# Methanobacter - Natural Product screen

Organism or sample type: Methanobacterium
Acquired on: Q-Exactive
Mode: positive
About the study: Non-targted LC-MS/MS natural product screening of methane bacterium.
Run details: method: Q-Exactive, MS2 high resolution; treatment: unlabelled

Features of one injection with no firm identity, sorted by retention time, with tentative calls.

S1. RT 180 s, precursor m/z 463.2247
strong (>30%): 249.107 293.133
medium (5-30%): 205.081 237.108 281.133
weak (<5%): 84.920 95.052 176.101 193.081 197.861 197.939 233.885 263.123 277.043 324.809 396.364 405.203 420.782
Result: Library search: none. No confident formula.

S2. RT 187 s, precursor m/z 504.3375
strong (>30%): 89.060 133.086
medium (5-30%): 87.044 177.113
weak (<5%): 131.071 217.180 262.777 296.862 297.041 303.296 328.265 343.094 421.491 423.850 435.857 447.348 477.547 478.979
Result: [M+NH4]+ of C22H46O11; best candidate, uncertain: CCOCCOCCOCCOCCOCCOCCOCCOCCOCCOCCO. Estimated probability 0.61.
Chance of each structure for C22H46O11 [M+NH4]+: CCOCCOCCOCCOCCOCCOCCOCCOCCOCCOCCO: 0.61; OCCOCCOCCOCCOCCCCOCCOCCOCCOCCOCCO: 0.03; something else: 0.36
Fragment ions: 87.044 C4H7O2+; 89.060 C4H9O2+; 133.086 C6H13O3+; 177.113 C8H17O4+

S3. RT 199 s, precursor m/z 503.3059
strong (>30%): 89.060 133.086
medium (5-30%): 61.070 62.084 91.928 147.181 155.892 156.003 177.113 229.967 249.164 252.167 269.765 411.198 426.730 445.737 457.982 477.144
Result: Likely undecaethylene glycol, OCCOCCOCCOCCOCCOCCOCCOCCOCCOCCOCCO (C22H46O12, [M+H]+). Estimated probability 0.83.
Chance of each structure for C22H46O12 [M+H]+: undecaethylene glycol, OCCOCCOCCOCCOCCOCCOCCOCCOCCOCCOCCO: 0.83; something else: 0.17
Fragment ions: 89.060 C4H9O2+ from *CCOCCO; 133.086 C6H13O3+ from *CCOCCOCCO; 177.113 C8H17O4+ from *CCOCCOCCOCCO; 249.164 C19H21+
